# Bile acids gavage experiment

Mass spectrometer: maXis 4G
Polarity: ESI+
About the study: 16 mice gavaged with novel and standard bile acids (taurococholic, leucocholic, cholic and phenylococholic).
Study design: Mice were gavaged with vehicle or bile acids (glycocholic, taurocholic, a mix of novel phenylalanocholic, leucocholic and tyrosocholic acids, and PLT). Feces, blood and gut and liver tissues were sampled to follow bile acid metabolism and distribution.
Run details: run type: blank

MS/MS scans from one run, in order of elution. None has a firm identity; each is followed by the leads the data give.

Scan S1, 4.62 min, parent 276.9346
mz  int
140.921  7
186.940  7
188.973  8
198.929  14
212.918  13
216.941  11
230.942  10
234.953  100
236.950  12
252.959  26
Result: Reads as inorganic or metal-containing ion.

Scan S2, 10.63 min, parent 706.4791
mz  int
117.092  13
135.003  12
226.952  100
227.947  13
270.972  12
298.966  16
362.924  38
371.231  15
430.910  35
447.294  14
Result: Unknown.

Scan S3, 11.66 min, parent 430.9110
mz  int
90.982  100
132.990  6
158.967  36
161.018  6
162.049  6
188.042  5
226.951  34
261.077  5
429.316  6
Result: Reads as inorganic or metal-containing ion.

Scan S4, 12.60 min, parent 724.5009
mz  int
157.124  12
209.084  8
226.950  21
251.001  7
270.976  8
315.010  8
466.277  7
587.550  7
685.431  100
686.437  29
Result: Unknown.

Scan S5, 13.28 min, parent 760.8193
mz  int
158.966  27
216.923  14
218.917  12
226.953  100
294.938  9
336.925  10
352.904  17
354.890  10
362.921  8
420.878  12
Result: Probably not a sample metabolite as such: salt cluster ion, C10H10O20ClNa12+.

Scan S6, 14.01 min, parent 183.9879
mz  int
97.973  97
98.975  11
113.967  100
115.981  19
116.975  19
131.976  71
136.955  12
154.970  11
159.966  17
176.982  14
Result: Reads as inorganic or metal-containing ion.
